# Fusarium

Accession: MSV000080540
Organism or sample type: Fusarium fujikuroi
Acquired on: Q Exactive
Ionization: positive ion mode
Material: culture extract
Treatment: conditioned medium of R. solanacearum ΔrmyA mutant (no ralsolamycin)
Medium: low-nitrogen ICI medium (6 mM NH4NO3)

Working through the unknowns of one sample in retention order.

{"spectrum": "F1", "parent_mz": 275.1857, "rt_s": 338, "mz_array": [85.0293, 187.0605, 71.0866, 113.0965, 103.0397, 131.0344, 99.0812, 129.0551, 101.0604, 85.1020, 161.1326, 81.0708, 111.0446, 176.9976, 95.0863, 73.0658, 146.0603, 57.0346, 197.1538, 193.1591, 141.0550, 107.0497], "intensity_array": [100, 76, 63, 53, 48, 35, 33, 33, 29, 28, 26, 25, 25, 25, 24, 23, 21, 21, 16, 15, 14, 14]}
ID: Best ion formula, uncertain: C14H27O5+. Estimated probability 0.65.
Annotated peaks: 57.0346: C3H5O+ | 71.0866: C5H11+ | 73.0658: C4H9O+ | 81.0708: C6H9+ | 85.0293: C4H5O2+ | 85.1020: C6H13+ | 95.0863: C7H11+ | 99.0812: C6H11O+ | 101.0604: C5H9O2+ | 103.0397: C4H7O3+ | 107.0497: C7H7O+ | 111.0446: C6H7O2+ | 113.0965: C7H13O+ | 129.0551: C6H9O3+ | 131.0344: C5H7O4+ | 141.0550: C7H9O3+ | 161.1326: C12H17+ | 193.1591: C13H21O+ (loss of CH6O4) | 197.1538: C12H21O2+ (loss of C2H6O3)

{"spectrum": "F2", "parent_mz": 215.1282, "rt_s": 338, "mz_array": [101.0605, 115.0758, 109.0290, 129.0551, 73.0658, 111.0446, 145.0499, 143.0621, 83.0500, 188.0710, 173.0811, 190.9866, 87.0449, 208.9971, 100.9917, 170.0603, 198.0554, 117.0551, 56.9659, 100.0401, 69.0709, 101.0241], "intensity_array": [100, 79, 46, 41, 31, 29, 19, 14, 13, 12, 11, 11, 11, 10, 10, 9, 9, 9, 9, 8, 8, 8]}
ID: Best ion formula, uncertain: C11H19O4+. This spectrum alone may not be enough to confirm it. Estimated probability 0.78.
Annotated peaks: 69.0709: C5H9+ | 73.0658: C4H9O+ | 83.0500: C5H7O+ | 87.0449: C4H7O2+ | 101.0241: C4H5O3+ | 101.0605: C5H9O2+ | 109.0290: C6H5O2+ | 111.0446: C6H7O2+ | 115.0758: C6H11O2+ | 117.0551: C5H9O3+ (loss of C6H10O) | 129.0551: C6H9O3+ (loss of C5H10O) | 145.0499: C6H9O4+ (loss of C5H10) | 173.0811: C8H13O4+ (loss of C3H6)
Chance of each structure for C11H18O4 [M+H]+: 3,3-dimethyl-1,5-dioxacycloundecane-6,11-dione, CC1(C)COC(=O)CCCCC(=O)OC1: 0.13 | 1,7-dioxacyclotridecane-8,13-dione, O=C1CCCCC(=O)OCCCCCO1: 0.11 | other: 0.76

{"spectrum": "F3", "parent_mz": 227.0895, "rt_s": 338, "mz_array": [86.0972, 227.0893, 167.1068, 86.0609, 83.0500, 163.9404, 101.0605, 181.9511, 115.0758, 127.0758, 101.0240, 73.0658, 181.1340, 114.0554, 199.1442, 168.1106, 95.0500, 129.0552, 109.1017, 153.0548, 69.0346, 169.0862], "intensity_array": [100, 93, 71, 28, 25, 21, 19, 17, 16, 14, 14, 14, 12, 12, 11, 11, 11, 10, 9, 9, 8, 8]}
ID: By mass alone: 129.0552 C6H9O3+, 127.0758 C7H11O2+, 115.0758 C6H11O2+, 101.0605 C5H9O2+, 101.0240 C4H5O3+, 86.0609 C4H8NO+, 83.0500 C5H7O+, 73.0658 C4H9O+. No confident formula. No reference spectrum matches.

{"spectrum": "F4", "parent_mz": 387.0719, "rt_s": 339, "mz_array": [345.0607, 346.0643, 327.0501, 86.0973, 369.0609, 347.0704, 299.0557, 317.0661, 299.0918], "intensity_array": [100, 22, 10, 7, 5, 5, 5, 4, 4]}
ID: Best ion formula, uncertain: C19H15O9+. Estimated probability 0.53.
Annotated peaks: 299.0557: C16H11O6+ (loss of C3H4O3) | 317.0661: C16H13O7+ (loss of C3H2O2) | 327.0501: C17H11O7+ (loss of C2H4O2) | 345.0607: C17H13O8+ (loss of C2H2O) | 369.0609: C19H13O8+ (loss of H2O)

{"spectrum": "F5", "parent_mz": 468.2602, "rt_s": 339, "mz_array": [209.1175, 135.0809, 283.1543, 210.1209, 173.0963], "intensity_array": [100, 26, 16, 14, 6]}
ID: [M+NH4]+ of C24H34O8, probably CC(C)(c1ccc(OCC(O)CO)cc1)c1ccc(OCC(O)COCC(O)CO)cc1. Class: Benzene and substituted derivatives. Estimated probability 0.73.
Annotated peaks: 135.0809: C9H11O+ | 173.0963: C12H13O+ | 209.1175: C12H17O3+ (piece *C(C)(C)c1ccc(OCC(O)CO)cc1) | 283.1543: C15H23O5+ (piece *C(C)(C)c1ccc(OCC(O)COCC(O)CO)cc1)
Chance of each structure for C24H34O8 [M+NH4]+: CC(C)(c1ccc(OCC(O)CO)cc1)c1ccc(OCC(O)COCC(O)CO)cc1: 0.73 | other: 0.27

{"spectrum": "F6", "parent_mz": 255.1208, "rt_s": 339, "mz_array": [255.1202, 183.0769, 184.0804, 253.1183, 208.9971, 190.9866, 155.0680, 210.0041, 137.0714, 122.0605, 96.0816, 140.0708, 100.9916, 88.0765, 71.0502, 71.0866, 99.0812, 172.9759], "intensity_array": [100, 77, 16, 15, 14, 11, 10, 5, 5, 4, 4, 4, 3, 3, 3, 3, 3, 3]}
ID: Best ion formula, uncertain: C11H20NaO5+. This ion alone may not settle the call.

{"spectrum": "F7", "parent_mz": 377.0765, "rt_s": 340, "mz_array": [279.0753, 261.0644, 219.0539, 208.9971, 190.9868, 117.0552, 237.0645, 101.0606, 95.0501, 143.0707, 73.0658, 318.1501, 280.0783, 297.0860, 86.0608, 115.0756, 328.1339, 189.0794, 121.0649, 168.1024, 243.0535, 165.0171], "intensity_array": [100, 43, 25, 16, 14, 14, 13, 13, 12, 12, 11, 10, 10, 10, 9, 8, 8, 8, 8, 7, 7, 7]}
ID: By mass alone: 143.0707 C7H11O3+, 117.0552 C5H9O3+, 115.0756 C6H11O2+, 101.0606 C5H9O2+, 95.0501 C6H7O+, 86.0608 C4H8NO+, 73.0658 C4H9O+. No confident formula. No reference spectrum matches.

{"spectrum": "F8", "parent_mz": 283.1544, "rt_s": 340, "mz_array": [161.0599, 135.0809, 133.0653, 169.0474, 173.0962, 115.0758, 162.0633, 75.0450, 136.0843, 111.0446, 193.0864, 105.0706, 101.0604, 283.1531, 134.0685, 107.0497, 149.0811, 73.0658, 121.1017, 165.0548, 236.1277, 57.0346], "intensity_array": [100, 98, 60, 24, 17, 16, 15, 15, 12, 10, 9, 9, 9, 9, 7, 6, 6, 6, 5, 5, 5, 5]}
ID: C15H23O5+; most likely C15H22O5 as [M+H]+. No structure assigned. Estimated probability 0.77.
Annotated peaks: 57.0346: C3H5O+ | 73.0658: C4H9O+ | 75.0450: C3H7O2+ | 101.0604: C5H9O2+ | 105.0706: C8H9+ | 107.0497: C7H7O+ | 111.0446: C6H7O2+ | 115.0758: C6H11O2+ | 121.1017: C9H13+ | 133.0653: C9H9O+ | 135.0809: C9H11O+ | 149.0811: C6H13O4+ | 165.0548: C9H9O3+ | 173.0962: C12H13O+ | 193.0864: C11H13O3+ (loss of C4H10O2) | 283.1531: C15H23O5+ (precursor)

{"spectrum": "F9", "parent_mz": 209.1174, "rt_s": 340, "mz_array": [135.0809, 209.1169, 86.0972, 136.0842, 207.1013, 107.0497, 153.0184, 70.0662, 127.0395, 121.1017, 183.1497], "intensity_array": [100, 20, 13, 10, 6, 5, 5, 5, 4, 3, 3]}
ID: By mass alone: 135.0809 C9H11O+, 107.0497 C7H7O+, 86.0972 C5H12N+. No confident formula. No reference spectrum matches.

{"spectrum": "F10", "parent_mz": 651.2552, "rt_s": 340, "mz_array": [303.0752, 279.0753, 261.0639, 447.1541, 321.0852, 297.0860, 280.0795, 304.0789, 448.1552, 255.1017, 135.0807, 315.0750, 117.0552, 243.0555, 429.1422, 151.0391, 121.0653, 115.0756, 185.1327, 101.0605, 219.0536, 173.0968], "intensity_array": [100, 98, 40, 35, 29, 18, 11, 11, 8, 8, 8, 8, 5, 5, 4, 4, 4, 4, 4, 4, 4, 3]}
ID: Tentative formulas, best first: C34H39N2O11+ (100% of fragment height). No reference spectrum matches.

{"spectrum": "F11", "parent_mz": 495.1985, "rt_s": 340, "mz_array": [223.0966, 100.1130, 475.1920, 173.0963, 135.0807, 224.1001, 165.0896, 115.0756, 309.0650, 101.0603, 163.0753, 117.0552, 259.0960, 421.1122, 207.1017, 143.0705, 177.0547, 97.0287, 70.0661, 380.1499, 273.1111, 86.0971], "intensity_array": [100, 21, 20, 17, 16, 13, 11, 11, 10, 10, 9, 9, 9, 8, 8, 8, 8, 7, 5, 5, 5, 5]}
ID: By mass alone: 117.0552 C5H9O3+, 115.0756 C6H11O2+, 101.0603 C5H9O2+, 100.1130 C6H14N+, 97.0287 C5H5O2+, 70.0661 C4H8N+. No confident formula. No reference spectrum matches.

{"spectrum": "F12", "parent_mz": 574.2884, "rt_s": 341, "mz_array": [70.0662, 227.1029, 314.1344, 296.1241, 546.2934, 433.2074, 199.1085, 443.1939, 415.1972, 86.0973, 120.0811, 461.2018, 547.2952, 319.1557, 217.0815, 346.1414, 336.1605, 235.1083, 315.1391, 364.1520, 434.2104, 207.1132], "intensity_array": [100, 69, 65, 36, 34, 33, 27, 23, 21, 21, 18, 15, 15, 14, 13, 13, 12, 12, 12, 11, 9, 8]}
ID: C28H40N5O8+; most likely C28H39N5O8 as [M+H]+. No structure assigned. Estimated probability 0.83.
Annotated peaks: 70.0662: C4H8N+ | 86.0973: C5H12N+ | 120.0811: C8H10N+ | 199.1085: C9H15N2O3+ | 207.1132: C11H15N2O2+ | 217.0815: C6H11N5O4+• | 227.1029: C10H15N2O4+ | 235.1083: C12H15N2O3+ | 296.1241: C13H18N3O5+ | 314.1344: C13H20N3O6+ | 336.1605: C21H22NO3+ | 346.1414: C17H20N3O5+ | 364.1520: C17H22N3O6+ | 443.1939: C22H27N4O6+ | 546.2934: C27H40N5O7+ (loss of CO)
Chance of each structure for C28H39N5O8 [M+H]+: CCC(C)C1NC(=O)C(Cc2ccccc2)NC(=O)C(CO)NC(=O)C(CCC(=O)O)NC(=O)C2CCCN2C1=O (in silico): 0.14 | other: 0.86

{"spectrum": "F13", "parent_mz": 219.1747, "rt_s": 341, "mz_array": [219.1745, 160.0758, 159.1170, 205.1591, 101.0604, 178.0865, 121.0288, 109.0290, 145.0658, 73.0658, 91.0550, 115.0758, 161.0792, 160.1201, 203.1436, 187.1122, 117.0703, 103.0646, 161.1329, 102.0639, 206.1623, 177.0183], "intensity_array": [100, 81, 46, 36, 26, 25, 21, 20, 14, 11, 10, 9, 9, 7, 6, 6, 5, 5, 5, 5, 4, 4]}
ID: Best ion formula, uncertain: C15H23O+. A better scan would help confirm this.

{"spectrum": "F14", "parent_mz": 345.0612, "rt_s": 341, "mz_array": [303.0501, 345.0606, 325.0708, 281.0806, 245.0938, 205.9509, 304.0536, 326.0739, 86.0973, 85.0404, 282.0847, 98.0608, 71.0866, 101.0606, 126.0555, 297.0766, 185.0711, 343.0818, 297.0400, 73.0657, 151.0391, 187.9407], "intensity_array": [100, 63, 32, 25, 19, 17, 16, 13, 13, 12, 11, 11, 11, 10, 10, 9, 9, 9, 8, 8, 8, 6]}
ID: By mass alone: 126.0555 C6H8NO2+, 101.0606 C5H9O2+, 98.0608 C5H8NO+, 86.0973 C5H12N+, 85.0404 C3H5N2O+, 73.0657 C4H9O+. No confident formula. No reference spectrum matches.

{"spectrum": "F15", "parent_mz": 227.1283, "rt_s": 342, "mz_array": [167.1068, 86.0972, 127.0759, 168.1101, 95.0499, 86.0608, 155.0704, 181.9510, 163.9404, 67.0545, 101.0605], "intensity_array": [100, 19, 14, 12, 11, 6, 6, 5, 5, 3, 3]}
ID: Mass differences fit C2H4O2 to 167.1068. By mass alone: 127.0759 C7H11O2+, 95.0499 C6H7O+, 86.0972 C5H12N+. Commonly read as 86.0972 (leucine or isoleucine immonium), though other structures fit. No confident formula. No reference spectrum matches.

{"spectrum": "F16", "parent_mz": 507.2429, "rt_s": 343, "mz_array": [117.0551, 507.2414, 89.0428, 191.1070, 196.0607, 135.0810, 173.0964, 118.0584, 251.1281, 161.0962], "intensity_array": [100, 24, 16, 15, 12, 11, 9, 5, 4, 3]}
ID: Best ion formula, uncertain: C27H39O7S+. Estimated probability 0.58.
Annotated peaks: 89.0428: C4H9S+ | 117.0551: C5H9O3+ | 135.0810: C9H11O+ | 173.0964: C12H13O+ | 191.1070: C12H15O2+ | 251.1281: C14H19O4+ | 507.2414: C27H39O7S+ (precursor)
Chance of each structure for C27H38O7S [M+H]+: CSCCCOCC(O)COc1ccc(C(C)(C)c2ccc(OCC(O)COC(C)=O)cc2)cc1 (in silico): 0.15 | other: 0.85

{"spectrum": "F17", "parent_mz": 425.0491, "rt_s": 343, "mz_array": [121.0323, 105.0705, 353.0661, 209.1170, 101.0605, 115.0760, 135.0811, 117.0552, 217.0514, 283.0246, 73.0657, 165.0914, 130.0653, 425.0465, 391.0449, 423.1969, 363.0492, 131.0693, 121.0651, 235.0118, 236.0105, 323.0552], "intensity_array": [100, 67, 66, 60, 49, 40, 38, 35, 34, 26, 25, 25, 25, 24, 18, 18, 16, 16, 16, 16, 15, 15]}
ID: By mass alone: 135.0811 C9H11O+, 130.0653 C9H8N+, 121.0651 C8H9O+, 117.0552 C5H9O3+, 115.0760 C6H11O2+, 105.0705 C8H9+, 101.0605 C5H9O2+, 73.0657 C4H9O+. Commonly read as 130.0653 (indole methylene), though other structures fit. No confident formula. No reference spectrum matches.

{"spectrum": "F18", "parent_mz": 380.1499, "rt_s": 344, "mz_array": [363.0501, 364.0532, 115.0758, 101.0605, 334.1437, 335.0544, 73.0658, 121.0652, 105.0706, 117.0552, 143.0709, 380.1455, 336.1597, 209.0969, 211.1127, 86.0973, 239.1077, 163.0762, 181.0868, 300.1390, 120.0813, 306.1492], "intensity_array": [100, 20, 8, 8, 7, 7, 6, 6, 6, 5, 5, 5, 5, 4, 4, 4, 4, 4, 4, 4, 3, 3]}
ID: Best ion formula, uncertain: C22H22NO5+. This ion alone may not settle the call. Much of the strong signal is not assigned to this ion.

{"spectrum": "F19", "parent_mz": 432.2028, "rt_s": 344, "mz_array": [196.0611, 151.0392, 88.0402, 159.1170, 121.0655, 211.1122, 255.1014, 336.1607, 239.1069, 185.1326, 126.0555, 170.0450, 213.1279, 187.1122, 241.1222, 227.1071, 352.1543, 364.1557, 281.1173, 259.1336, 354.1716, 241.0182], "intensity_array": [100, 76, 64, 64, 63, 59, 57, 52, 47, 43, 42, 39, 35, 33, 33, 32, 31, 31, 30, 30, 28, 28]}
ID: Probably not a sample metabolite as such: calcium adduct ion, CaC17H34N3O7+. Estimated probability 0.68.

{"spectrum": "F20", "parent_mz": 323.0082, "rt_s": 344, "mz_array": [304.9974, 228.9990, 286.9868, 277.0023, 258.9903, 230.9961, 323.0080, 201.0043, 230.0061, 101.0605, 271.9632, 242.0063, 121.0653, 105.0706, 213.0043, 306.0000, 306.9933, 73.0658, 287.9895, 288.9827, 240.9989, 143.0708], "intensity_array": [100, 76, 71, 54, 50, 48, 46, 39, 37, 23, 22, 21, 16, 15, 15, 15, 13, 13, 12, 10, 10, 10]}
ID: By mass alone: 121.0653 C8H9O+, 105.0706 C8H9+, 101.0605 C5H9O2+, 73.0658 C4H9O+. Tentative formulas, best first: C7H13N2NaO7PS+ (87% of fragment height). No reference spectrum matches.

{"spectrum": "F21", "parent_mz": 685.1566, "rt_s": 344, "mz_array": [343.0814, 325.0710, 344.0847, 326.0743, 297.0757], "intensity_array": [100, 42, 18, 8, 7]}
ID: The ion at 343.0814 would be the monomer if this is a proton-bound dimer. Tentative formulas, best first: C24H33N2O21+ (97% of fragment height). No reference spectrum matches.

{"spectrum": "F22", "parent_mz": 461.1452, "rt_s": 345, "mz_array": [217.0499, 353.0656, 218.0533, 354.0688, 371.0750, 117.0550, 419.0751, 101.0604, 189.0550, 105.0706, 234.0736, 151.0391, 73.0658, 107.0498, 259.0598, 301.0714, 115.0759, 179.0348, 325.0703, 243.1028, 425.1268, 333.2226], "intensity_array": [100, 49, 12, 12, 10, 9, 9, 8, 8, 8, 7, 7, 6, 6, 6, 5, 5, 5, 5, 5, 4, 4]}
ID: By mass alone: 117.0550 C5H9O3+, 107.0498 C7H7O+, 105.0706 C8H9+, 101.0604 C5H9O2+, 73.0658 C4H9O+. Tentative formulas, best first: C24H21N4O6+ (85% of fragment height). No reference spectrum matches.
